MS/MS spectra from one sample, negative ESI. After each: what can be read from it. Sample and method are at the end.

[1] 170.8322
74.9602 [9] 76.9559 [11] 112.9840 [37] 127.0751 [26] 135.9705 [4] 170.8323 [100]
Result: Reads as inorganic or metal-containing ion. (p = 0.80) The spectrum may be mixed. Retention time: 25.9 min. CE 21.5.

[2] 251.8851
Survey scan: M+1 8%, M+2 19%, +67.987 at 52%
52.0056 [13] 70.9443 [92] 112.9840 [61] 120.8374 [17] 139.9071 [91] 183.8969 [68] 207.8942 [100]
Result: Reads as inorganic or metal-containing ion. (p = 0.80). Retention time: 25.9 min. CE 21.5.

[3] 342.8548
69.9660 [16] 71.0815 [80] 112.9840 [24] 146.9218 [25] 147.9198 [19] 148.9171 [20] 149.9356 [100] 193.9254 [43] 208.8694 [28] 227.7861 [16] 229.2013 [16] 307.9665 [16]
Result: Reads as inorganic or metal-containing ion. (p = 0.80). Retention time: 25.9 min. CE 21.5.

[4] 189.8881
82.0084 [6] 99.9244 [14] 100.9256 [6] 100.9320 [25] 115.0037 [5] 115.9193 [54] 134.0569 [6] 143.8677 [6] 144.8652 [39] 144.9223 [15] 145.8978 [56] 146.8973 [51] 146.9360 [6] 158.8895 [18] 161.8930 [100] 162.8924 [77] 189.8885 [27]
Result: Reads as inorganic or metal-containing ion. (p = 0.80) The spectrum may be mixed. Retention time: 25.9 min. CE 21.5.

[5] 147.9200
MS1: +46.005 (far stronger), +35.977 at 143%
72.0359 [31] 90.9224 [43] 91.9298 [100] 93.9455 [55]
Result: Reads as inorganic or metal-containing ion. (p = 0.65). Retention time: 25.9 min. CE 21.5.

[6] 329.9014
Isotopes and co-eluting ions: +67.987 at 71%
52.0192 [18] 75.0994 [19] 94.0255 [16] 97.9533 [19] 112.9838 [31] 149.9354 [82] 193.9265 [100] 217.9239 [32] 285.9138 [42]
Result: Reads as inorganic or metal-containing ion. (p = 0.80). Retention time: 25.9 min. CE 21.5.

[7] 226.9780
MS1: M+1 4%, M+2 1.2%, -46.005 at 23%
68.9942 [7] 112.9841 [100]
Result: Reads as inorganic or metal-containing ion. A better scan would help confirm this. (p = 0.78). Retention time: 25.9 min. CE 21.5.

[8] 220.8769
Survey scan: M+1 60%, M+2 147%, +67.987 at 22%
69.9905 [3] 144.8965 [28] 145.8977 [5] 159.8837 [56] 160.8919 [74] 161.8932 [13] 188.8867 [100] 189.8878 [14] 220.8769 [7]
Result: Reads as inorganic or metal-containing ion. (p = 0.80). Retention time: 25.9 min. CE 21.5.

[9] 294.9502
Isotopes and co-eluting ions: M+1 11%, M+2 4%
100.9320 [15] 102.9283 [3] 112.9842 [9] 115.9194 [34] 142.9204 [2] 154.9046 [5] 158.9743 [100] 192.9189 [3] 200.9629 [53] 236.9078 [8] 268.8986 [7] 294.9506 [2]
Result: Reads as inorganic or metal-containing ion. (p = 0.80). Retention time: 25.9 min. CE 21.5.

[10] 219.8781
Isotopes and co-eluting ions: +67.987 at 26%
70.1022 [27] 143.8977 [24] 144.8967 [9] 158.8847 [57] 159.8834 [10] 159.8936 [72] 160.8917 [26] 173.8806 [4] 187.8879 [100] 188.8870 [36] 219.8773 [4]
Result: Reads as inorganic or metal-containing ion. (p = 0.80). Retention time: 25.9 min. CE 21.5.

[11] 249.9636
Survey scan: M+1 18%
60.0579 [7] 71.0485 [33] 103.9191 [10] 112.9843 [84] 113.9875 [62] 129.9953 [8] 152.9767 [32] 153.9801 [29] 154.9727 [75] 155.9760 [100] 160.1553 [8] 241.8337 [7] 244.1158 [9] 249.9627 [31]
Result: Reads as inorganic or metal-containing ion. (p = 0.80). Retention time: 25.9 min. CE 21.5.

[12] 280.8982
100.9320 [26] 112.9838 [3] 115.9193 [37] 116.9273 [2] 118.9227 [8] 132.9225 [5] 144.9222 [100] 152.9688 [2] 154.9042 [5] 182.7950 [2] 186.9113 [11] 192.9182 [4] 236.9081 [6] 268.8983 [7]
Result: Reads as inorganic or metal-containing ion. (p = 0.80). Retention time: 25.9 min. CE 21.5.

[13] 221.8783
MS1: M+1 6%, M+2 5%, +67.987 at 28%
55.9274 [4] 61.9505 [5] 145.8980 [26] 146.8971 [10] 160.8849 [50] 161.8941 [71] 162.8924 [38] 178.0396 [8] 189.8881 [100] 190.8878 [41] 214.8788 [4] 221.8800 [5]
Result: Reads as inorganic or metal-containing ion. (p = 0.80). Retention time: 25.9 min. CE 21.5.

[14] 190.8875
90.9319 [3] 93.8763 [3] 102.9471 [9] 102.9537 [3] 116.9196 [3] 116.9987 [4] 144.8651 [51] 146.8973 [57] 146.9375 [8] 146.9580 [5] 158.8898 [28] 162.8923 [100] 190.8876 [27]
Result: Reads as inorganic or metal-containing ion. (p = 0.80) The spectrum may be mixed. Retention time: 25.9 min. CE 21.5.

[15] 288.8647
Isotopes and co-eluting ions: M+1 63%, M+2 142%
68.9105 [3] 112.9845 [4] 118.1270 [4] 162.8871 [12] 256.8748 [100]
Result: Reads as inorganic or metal-containing ion. A better scan would help confirm this. (p = 0.78). Retention time: 26.0 min. CE 21.5.

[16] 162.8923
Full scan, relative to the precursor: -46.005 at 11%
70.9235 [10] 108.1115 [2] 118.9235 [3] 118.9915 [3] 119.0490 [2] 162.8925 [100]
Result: Reads as inorganic or metal-containing ion. A better scan would help confirm this. (p = 0.78). Retention time: 26.0 min. CE 21.5.

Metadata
Organism or sample type: Solanum lycopersicum
MS platform: Thermo Q Exactive Plus Orbitrap
Preparation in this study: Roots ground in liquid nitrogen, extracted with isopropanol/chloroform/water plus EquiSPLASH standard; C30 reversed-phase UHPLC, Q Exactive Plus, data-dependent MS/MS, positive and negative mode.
Sample: strain: Moneymaker; method: C30 reversed phase, negative mode; treatment: hypoxia (48 h waterlogging); material: roots; extract: isopropanol/chloroform/methanol lipid extraction
Title: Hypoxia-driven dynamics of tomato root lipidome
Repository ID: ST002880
